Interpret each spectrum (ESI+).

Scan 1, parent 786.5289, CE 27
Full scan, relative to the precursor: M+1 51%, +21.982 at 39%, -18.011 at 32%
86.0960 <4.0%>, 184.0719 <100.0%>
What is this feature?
Ion formula probably C42H77NO10P+. Observed at 7.1 min.
Assigned peaks: 86.0960 C5H12N+; 184.0719 C5H15NO4P+

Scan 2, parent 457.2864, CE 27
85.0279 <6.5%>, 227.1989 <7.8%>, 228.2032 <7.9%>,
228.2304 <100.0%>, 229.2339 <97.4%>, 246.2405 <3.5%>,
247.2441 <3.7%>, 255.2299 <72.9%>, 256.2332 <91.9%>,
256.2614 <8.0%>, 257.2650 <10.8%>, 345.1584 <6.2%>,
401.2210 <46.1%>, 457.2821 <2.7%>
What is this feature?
Mass differences fit C4H8 to 401.2210. Small ions: 85.0279 C4H5O2+. The spectrum may be mixed. Observed at 7.1 min.

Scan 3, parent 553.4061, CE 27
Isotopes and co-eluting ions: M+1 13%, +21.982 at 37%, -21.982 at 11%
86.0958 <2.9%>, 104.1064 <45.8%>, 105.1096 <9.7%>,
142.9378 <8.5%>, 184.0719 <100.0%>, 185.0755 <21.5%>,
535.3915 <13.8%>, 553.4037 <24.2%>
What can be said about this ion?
Likely the lipid PC O-20:0 (C28H58NO7P, [M+H]+). What was isolated is the M+1 isotope of that ion. Observed at 7.1 min.

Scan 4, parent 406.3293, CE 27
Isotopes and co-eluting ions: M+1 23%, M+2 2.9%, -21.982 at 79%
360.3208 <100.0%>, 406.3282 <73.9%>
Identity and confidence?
Likely formula C23H45NO3 ([M+Na]+, ion C23H45NNaO3+). This ion alone may not settle the call. Observed at 7.1 min.
Assigned peaks: 360.3208 C22H43NNaO+ (loss of CH2O2); 406.3282 C23H45NNaO3+ (precursor)

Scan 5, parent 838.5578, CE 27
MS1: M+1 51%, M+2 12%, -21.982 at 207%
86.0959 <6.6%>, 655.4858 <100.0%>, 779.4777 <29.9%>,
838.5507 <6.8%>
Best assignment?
Likely the lipid PC 36:3;O2 (C44H82NO10P, [M+Na]+). This ion alone may not settle the call. Observed at 7.1 min.
Assigned peaks: 86.0959 C5H12N+; 779.4777 C41H73NaO10P+ (loss of C3H9N); 838.5507 C44H82NNaO10P+ (precursor)

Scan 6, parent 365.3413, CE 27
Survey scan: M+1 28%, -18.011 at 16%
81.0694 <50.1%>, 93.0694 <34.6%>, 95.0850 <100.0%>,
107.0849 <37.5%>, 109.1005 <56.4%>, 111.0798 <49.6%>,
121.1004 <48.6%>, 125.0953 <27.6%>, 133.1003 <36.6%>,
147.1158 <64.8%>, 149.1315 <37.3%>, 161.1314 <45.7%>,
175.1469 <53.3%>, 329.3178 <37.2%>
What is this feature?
Composition C24H45O2+; not identified further. Observed at 7.1 min.
Assigned peaks: 81.0694 C6H9+; 93.0694 C7H9+; 95.0850 C7H11+; 107.0849 C8H11+; 109.1005 C8H13+; 111.0798 C7H11O+; 121.1004 C9H13+; 125.0953 C8H13O+; 133.1003 C10H13+; 147.1158 C11H15+; 149.1315 C11H17+; 161.1314 C12H17+; 175.1469 C13H19+; 329.3178 C24H41+ (loss of 2 H2O)

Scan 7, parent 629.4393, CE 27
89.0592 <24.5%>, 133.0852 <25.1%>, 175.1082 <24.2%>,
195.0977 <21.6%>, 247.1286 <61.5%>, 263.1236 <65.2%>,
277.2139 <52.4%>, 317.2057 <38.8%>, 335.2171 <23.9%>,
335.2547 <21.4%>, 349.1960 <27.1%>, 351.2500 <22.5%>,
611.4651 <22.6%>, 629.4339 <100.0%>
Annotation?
Ion formula probably C36H62NaO7+. The call may need more than this one scan. The spectrum may be mixed. Observed at 7.1 min.
Assigned peaks: 175.1082 C10H16NaO+; 195.0977 C9H16NaO3+; 247.1286 C13H20NaO3+; 263.1236 C13H20NaO4+; 277.2139 C18H29O2+; 317.2057 C18H30NaO3+; 335.2171 C18H32NaO4+; 349.1960 C18H30NaO5+; 629.4339 C36H62NaO7+ (precursor)

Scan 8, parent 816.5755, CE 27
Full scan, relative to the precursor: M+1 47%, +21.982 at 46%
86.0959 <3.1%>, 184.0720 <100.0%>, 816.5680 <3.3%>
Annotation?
Likely the lipid PC 36:3;O2 (C44H82NO10P, [M+H]+). Observed at 7.1 min.
Assigned peaks: 184.0720 C5H15NO4P+; 816.5680 C44H83NO10P+ (precursor)

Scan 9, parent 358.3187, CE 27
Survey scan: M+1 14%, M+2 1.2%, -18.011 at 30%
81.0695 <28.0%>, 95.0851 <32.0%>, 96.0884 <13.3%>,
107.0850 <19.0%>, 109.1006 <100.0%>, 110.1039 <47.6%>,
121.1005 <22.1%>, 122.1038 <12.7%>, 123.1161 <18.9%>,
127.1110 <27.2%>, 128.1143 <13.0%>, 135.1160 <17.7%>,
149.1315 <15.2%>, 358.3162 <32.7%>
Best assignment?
Composition C25H41O+; not identified further. What was isolated is the M+1 isotope of that ion. Observed at 7.2 min.

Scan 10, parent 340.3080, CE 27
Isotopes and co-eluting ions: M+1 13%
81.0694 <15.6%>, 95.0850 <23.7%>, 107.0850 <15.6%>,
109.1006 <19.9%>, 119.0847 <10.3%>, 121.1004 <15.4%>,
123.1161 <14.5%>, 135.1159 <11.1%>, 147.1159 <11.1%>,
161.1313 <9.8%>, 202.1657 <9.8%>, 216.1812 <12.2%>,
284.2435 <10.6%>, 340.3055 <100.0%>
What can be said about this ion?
Ion formula probably C25H39+. What was isolated is the M+1 isotope of that ion. Observed at 7.2 min.

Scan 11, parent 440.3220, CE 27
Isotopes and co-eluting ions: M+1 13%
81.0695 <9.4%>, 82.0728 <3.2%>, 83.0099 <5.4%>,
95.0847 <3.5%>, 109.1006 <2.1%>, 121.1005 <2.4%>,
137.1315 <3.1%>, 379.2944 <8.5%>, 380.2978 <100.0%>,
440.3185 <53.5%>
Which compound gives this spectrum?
Composition C27H44NaO3+; not identified further. What was isolated is the M+1 isotope of that ion. Observed at 7.2 min.

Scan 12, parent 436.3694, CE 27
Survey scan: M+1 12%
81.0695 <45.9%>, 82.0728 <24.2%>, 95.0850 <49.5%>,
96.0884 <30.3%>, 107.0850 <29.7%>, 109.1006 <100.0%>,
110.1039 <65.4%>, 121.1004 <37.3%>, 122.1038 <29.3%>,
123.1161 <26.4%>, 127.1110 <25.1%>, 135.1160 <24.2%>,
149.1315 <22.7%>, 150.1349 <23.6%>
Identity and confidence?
Ion formula probably C27H48NO3+. What was isolated is the M+2 isotope of that ion. Observed at 7.2 min.

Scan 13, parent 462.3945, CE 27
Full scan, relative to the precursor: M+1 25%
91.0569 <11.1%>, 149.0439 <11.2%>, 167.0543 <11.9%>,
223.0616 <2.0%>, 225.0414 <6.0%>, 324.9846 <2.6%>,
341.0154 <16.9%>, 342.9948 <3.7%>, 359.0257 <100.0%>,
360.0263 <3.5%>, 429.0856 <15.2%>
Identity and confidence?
Reads as siloxane background ion. Observed at 7.2 min.

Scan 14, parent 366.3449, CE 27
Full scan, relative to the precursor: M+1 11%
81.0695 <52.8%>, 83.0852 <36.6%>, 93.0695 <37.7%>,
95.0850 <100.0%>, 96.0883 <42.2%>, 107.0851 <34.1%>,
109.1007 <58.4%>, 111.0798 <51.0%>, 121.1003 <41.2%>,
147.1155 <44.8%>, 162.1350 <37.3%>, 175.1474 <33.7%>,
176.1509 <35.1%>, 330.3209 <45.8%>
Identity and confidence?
A weak lead: FA 24:2, C24H44O2, [M+H]+. What was isolated is the M+1 isotope of that ion. Observed at 7.2 min.

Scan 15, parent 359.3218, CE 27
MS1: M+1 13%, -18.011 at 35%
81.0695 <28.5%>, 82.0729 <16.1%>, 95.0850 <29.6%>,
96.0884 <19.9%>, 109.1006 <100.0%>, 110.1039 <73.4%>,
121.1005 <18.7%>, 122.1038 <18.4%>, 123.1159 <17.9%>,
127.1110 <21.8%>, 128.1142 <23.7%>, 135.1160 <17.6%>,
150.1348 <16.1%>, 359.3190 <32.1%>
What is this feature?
Ion formula probably C25H41O+. What was isolated is the M+2 isotope of that ion. Observed at 7.2 min.

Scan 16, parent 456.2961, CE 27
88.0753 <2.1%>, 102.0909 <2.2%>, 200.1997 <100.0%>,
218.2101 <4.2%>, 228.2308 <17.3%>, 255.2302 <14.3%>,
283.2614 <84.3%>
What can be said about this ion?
Candidate ion formulas, none certain: C24H42NO7+ 0.92. Under C24H42NO7+: peaks explained: 283.2614 C18H35O2+, 255.2302 C16H31O2+, 228.2308 C14H30NO+, 218.2101 C12H28NO2+, 200.1997 C12H26NO+. The spectrum may be mixed. Observed at 7.2 min.

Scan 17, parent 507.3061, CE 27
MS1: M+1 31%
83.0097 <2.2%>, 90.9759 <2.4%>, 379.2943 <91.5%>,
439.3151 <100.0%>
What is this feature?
Candidate ion formulas, none certain: C23H49NaO8P+ 0.71; C27H43N2O7+ 0.27. The first would be C23H49O8P as [M+Na]+. Under C23H49NaO8P+: fragment formulas: 439.3151 C22H48O6P+, 379.2943 C20H44O4P+. Observed at 7.2 min.

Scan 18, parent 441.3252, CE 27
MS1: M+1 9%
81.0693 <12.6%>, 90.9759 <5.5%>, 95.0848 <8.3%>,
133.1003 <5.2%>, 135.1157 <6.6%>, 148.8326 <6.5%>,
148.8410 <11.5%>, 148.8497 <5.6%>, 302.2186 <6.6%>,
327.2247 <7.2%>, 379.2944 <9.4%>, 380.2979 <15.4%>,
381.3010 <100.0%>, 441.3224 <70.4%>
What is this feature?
Ion formula probably C27H44NaO3+. What was isolated is the M+2 isotope of that ion. Observed at 7.2 min.

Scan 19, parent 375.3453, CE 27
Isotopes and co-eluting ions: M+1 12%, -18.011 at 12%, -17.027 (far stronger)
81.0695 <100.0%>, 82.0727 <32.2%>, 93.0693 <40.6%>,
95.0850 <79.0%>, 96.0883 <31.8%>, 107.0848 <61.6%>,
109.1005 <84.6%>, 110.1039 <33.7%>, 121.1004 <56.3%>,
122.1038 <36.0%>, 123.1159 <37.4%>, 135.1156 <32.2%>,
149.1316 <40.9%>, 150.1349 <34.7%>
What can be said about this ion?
Composition C25H44NO+; not identified further. What was isolated is the M+1 isotope of that ion. Observed at 7.2 min.

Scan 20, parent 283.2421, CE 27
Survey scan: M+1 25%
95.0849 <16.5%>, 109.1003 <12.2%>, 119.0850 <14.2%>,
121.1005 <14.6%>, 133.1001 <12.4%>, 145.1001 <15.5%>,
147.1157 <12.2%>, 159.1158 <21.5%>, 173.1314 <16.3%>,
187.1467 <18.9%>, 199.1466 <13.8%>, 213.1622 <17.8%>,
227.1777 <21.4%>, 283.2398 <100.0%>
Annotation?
Ion formula probably C21H31+. Observed at 7.2 min.
Assigned peaks: 95.0849 C7H11+; 109.1003 C8H13+; 119.0850 C9H11+; 121.1005 C9H13+; 133.1001 C10H13+; 145.1001 C11H13+; 147.1157 C11H15+; 159.1158 C12H15+; 173.1314 C13H17+; 187.1467 C14H19+ (loss of C7H12); 199.1466 C15H19+ (loss of C6H12); 213.1622 C16H21+ (loss of C5H10); 227.1777 C17H23+ (loss of C4H8); 283.2398 C21H31+ (precursor)

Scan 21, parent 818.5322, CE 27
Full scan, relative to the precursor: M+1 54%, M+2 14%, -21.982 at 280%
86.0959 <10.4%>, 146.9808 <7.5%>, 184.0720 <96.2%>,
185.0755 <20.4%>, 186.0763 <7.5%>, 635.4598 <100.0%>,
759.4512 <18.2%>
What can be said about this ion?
Ion formula probably C44H78NNaO9P+. Observed at 7.2 min.
Assigned peaks: 86.0959 C5H12N+; 146.9808 C2H5NaO4P+; 759.4512 C41H69NaO9P+ (loss of C3H9N)

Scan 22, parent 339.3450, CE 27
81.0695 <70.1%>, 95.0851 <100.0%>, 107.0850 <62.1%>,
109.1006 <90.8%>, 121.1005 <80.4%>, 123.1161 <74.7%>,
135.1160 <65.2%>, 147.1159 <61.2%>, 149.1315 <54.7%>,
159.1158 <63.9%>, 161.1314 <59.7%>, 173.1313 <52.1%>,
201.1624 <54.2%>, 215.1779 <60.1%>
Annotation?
Composition C22H44NO+; not identified further. What was isolated is the M+1 isotope of that ion. The spectrum may be mixed. Observed at 7.2 min.

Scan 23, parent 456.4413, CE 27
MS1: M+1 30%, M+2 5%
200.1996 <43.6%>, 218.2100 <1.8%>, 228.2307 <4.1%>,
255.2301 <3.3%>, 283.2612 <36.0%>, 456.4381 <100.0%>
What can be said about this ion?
Ion formula probably C28H58NO3+. A better scan would help confirm this. Observed at 7.2 min.
Assigned peaks: 200.1996 C12H26NO+; 218.2100 C12H28NO2+; 228.2307 C14H30NO+; 255.2301 C16H31O2+; 283.2612 C18H35O2+; 456.4381 C28H58NO3+ (precursor)

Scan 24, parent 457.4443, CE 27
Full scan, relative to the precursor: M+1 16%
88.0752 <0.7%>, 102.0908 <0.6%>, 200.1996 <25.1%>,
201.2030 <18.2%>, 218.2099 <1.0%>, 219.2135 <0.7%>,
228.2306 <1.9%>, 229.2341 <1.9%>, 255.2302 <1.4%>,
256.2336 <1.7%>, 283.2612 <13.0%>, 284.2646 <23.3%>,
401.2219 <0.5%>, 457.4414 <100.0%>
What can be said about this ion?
Ion formula probably C28H58NO3+. What was isolated is the M+1 isotope of that ion. Observed at 7.2 min.

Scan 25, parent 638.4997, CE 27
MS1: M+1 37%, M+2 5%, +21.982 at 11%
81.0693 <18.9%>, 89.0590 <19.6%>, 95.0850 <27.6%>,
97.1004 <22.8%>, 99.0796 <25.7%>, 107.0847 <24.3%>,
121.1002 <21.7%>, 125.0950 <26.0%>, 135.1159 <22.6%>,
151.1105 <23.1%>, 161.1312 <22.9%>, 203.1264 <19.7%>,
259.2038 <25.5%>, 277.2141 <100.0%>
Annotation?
Likely formula C37H64O7 ([M+NH4]+, ion C37H68NO7+). Observed at 7.3 min.
Possible structures for C37H64O7 [M+NH4]+ (probability): 13% CCCCCC1OC1CC=CCCCCCCCC(=O)OCOC(=O)CCCCCCCC1OC1CC1OC1CCCCC (in silico); 5% CCCCCC=CCC1OC1CCCCCCCC(=O)OCOC(=O)CCCCCCCC1OC1CC1OC1CCCCC (in silico); 82% something else
Assigned peaks: 81.0693 C6H9+; 95.0850 C7H11+; 97.1004 C7H13+; 99.0796 C6H11O+; 107.0847 C8H11+; 121.1002 C9H13+; 125.0950 C8H13O+; 135.1159 C10H15+; 151.1105 C10H15O+; 161.1312 C12H17+; 203.1264 C10H19O4+; 259.2038 C18H27O+; 277.2141 C18H29O2+

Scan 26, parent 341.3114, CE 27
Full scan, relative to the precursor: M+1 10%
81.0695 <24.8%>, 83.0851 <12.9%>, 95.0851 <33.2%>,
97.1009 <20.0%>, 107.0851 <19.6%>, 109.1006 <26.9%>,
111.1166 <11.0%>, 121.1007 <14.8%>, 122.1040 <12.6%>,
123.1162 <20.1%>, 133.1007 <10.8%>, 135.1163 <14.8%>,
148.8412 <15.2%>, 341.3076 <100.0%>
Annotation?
Small ions: 135.1163 C10H15+, 133.1007 C10H13+, 123.1162 C9H15+, 121.1007 C9H13+, 111.1166 C8H15+, 109.1006 C8H13+, 107.0851 C8H11+, 97.1009 C7H13+, 95.0851 C7H11+, 83.0851 C6H11+, 81.0695 C6H9+. Observed at 7.3 min.

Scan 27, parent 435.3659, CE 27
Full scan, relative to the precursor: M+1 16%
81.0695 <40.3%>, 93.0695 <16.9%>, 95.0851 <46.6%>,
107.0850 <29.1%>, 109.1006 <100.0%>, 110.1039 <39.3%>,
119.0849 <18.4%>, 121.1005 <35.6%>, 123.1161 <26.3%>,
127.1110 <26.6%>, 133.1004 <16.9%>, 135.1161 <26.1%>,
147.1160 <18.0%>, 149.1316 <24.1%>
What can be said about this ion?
Likely formula C27H44O3 ([M+NH4]+, ion C27H48NO3+). What was isolated is the M+1 isotope of that ion. Observed at 7.3 min.

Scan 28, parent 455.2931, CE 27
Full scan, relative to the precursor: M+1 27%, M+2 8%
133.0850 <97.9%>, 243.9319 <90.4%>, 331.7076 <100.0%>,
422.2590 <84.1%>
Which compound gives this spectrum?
Composition C27H44KO3+; not identified further. This ion alone may not settle the call. Observed at 7.3 min.

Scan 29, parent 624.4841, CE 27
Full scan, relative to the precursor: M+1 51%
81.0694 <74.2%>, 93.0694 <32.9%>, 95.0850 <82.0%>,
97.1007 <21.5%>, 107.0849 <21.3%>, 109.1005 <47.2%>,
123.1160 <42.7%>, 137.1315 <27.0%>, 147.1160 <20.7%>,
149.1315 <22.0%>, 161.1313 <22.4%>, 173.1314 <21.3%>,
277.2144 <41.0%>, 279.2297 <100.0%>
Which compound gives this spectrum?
Ion formula probably C36H66NO7+. Observed at 7.3 min.
Possible structures for C36H62O7 [M+NH4]+ (probability): 12% CCCCCC1OC1CC=CCCCCCCCC(=O)OOOC(=O)CCCCCCCC=CCC1OC1CCCCC (in silico); 88% something else
Assigned peaks: 81.0694 C6H9+; 93.0694 C7H9+; 95.0850 C7H11+; 97.1007 C7H13+; 107.0849 C8H11+; 109.1005 C8H13+; 123.1160 C9H15+; 137.1315 C10H17+; 147.1160 C11H15+; 149.1315 C11H17+; 161.1313 C12H17+; 173.1314 C13H17+; 277.2144 C18H29O2+; 279.2297 C18H31O2+

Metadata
Organism or sample type: Helicoverpa armigera
Instrument: Thermo Fusion Tribrid Orbitrap
Study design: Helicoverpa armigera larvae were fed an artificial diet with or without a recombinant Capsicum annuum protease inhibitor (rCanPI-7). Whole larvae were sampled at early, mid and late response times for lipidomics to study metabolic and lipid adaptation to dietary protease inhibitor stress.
Run details: material: whole larvae; time: late response (48 h); medium: artificial diet; treatment: artificial diet with rCanPI-7 protease inhibitor; method: positive mode
Study: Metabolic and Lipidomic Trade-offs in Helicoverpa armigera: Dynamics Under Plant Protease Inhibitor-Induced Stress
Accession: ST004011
